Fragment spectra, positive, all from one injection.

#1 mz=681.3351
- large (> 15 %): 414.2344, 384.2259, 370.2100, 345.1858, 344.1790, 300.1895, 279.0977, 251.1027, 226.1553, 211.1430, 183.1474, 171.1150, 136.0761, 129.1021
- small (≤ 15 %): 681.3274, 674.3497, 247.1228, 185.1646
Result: By mass alone: 136.0761 C8H10NO+, 129.1021 C6H13N2O+. Often a marker: 136.0761 (tyrosine immonium); isomers are possible. Observed at 3.3 min.

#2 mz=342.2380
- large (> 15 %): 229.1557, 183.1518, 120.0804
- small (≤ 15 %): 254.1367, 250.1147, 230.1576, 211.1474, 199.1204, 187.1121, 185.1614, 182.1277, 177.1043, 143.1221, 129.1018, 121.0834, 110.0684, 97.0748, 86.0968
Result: [M+H]+ of C17H31N3O4; a weak lead is diprotin A, CCC(C)C(N)C(=O)N1CCCC1C(=O)NC(C(=O)O)C(C)CC or something close to it. Likely class: Carboxylic acids and derivatives. (p = 0.68). Observed at 3.4 min.
Structure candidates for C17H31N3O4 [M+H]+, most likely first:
  41% diprotin A, CCC(C)C(N)C(=O)N1CCCC1C(=O)NC(C(=O)O)C(C)CC
  5% Leu-Pro-Ile, CCC(C)C(NC(=O)C1CCCN1C(=O)C(N)CC(C)C)C(=O)O
  5% CCC(C)C(N)C(=O)N1CCC(C(=O)NC(C(=O)O)C(C)C)CC1
  4% Ile-Pro-Leu, CCC(C)C(N)C(=O)N1CCCC1C(=O)NC(CC(C)C)C(=O)O
  4% CCC(C)C(N)C(=O)N1CCCC1C(=O)NC(C(=O)OC)C(C)C (in silico)
  41% not listed
Peak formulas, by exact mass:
  254.1367: C13H20NO4+ (loss of C4H12N2)
  229.1557: C14H19N3+•
  211.1474: C16H19+
  187.1121: C13H15O+
  182.1277: C9H16N3O+
  129.1018: C6H13N2O+
  120.0804: C8H10N+
  97.0748: C5H9N2+
  86.0968: C5H12N+

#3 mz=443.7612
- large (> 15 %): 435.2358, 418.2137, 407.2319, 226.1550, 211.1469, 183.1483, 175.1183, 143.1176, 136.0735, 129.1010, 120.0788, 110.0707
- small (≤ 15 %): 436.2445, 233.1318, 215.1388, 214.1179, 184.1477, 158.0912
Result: By mass alone: 158.0912 C6H12N3O2+, 143.1176 C7H15N2O+, 110.0707 C5H8N3+. Often a marker: 110.0707 (histidine immonium); isomers are possible. Observed at 3.3 min.

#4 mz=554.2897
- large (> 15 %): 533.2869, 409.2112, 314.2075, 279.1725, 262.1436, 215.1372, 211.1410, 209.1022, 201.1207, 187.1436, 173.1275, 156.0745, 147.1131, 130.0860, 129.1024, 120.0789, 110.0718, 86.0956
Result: By mass alone: 129.1024 C6H13N2O+, 86.0956 C5H12N+. Often a marker: 86.0956 (leucine or isoleucine immonium); isomers are possible. Observed at 3.4 min.

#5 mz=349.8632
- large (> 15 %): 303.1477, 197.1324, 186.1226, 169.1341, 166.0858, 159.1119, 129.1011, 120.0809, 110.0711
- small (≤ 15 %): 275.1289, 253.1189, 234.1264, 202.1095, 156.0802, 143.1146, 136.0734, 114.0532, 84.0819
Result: By mass alone: 120.0809 C8H10N+. Often a marker: 120.0809 (phenylalanine immonium); isomers are possible. Observed at 3.2 min.

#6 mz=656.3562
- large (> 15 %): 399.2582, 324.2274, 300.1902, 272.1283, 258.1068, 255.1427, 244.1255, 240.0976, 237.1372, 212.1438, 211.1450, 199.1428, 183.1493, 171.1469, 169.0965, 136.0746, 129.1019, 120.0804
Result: By mass alone: 120.0804 C8H10N+. Often a marker: 120.0804 (phenylalanine immonium); isomers are possible. Observed at 3.2 min.

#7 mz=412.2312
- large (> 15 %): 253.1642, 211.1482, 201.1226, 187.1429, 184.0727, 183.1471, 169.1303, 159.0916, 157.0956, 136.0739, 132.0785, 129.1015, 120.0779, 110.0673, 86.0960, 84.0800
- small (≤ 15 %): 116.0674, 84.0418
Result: By mass alone: 159.0916 C10H11N2+, 86.0960 C5H12N+, 84.0800 C5H10N+. Often a marker: 159.0916 (tryptophan immonium), 84.0800 (lysine or pipecolate immonium); isomers are possible. Observed at 3.3 min.

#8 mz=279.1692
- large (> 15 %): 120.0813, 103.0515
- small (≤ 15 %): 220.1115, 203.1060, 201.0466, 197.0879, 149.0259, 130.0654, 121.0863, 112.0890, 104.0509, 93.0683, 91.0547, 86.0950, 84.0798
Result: [M+H]+ of C15H22N2O3; a weak lead is 2-[[(2S)-2-amino-3-phenylpropanoyl]amino]hexanoic acid, CCCCC(NC(=O)C(N)Cc1ccccc1)C(=O)O or something close to it. Likely class: Carboxylic acids and derivatives. (p = 0.52). Observed at 3.2 min.
Peak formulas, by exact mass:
  203.1060: C13H15O2+ (loss of C2H8N2O)
  130.0654: C9H8N+
  120.0813: C8H10N+
  91.0547: C7H7+
  84.0798: C5H10N+

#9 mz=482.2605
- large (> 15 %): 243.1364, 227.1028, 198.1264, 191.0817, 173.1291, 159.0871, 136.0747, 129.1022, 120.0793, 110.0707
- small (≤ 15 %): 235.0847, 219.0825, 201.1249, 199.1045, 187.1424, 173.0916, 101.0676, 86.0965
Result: By mass alone: 173.0916 C7H13N2O3+, 129.1022 C6H13N2O+, 110.0707 C5H8N3+, 86.0965 C5H12N+. Often a marker: 110.0707 (histidine immonium); isomers are possible. Observed at 3.4 min.

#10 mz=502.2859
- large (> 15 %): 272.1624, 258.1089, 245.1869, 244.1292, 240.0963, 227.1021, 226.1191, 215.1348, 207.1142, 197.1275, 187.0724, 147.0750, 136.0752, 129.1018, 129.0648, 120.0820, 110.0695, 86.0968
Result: By mass alone: 129.0648 C5H9N2O2+, 86.0968 C5H12N+. Often a marker: 86.0968 (leucine or isoleucine immonium); isomers are possible. Observed at 3.4 min.

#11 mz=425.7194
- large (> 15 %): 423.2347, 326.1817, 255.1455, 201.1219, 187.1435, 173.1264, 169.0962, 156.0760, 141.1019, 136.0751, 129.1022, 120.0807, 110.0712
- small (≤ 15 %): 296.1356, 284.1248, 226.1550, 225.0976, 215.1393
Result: By mass alone: 156.0760 C6H10N3O2+, 129.1022 C6H13N2O+, 120.0807 C8H10N+. Often a marker: 120.0807 (phenylalanine immonium); isomers are possible. Observed at 3.2 min.

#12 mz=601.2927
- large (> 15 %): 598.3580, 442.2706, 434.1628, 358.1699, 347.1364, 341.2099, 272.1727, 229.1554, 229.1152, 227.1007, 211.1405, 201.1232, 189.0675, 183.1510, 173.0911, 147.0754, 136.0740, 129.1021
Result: By mass alone: 173.0911 C7H13N2O3+, 147.0754 C5H11N2O3+, 129.1021 C6H13N2O+. Observed at 3.2 min.

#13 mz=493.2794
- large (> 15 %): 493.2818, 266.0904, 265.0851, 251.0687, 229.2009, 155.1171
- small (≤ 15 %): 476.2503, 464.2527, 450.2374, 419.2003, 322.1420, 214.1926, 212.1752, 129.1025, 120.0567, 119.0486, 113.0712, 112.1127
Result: [M+H]+ of C28H36N4O4; a weak lead is O=C1CC2NCCCNCCCCN(CCCN1)C(=O)C1c3c(cccc32)OC1c1ccc(O)cc1 or something close to it. (p = 0.51). Observed at 3.3 min.
Structure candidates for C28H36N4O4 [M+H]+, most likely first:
  27% O=C1C2c3cc(ccc3OC2c2ccc(O)cc2)C2CC(O)=NCCCN1CCCCNCCCN2
  15% O=C1CC2NCCCNCCCCN(CCCN1)C(=O)C=Cc1ccc(O)c(c1)Oc1ccc2cc1
  14% O=C1CC2NCCCNCCCCN(CCCN1)C(=O)C1c3c(cccc32)OC1c1ccc(O)cc1
  44% not listed
Peak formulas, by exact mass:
  493.2818: precursor
  464.2527: C27H34N3O4+ (loss of CH3N)
  450.2374: C26H32N3O4+ (loss of C2H5N)
  322.1420: C20H20NO3+
  265.0851: C17H13O3+
  251.0687: C16H11O3+
  229.2009: C11H25N4O+
  212.1752: C11H22N3O+
  155.1171: C8H15N2O+
  129.1025: C6H13N2O+
  119.0486: C8H7O+
  113.0712: C5H9N2O+
  112.1127: C7H14N+

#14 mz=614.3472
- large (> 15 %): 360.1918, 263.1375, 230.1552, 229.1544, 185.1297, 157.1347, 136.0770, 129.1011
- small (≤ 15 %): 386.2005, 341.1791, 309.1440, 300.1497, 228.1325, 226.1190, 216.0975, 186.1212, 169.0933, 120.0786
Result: Unassigned. Observed at 3.3 min.

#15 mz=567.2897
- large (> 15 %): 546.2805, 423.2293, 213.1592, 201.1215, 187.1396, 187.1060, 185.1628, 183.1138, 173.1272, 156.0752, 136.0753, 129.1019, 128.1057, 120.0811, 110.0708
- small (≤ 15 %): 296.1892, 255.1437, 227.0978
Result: Tentative composition C27H40N6NaO6+. Another ion of the same compound would help confirm this. (p = 0.61). Observed at 3.2 min.
Peak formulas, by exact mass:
  296.1892: C19H24N2O+•
  255.1437: C11H19N4O3+
  227.0978: C5H15N4O6+
  213.1592: C11H21N2O2+
  173.1272: C8H17N2O2+
  136.0753: C8H10NO+
  129.1019: C6H13N2O+
  120.0811: C8H10N+
  110.0708: C5H8N3+

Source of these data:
Organism or sample type: Mus musculus
Instrument: maXis
This injection: method: C18 reverse phase, ESI positive, maXis Impact HD; background: antibiotic treated (ampicillin, vancomycin, neomycin, metronidazole); extract: methanol-water (7:3); treatment: gavage of Glycocholic acid; material: stomach; health: healthy
Project: Antibiotic Mice All Tissue
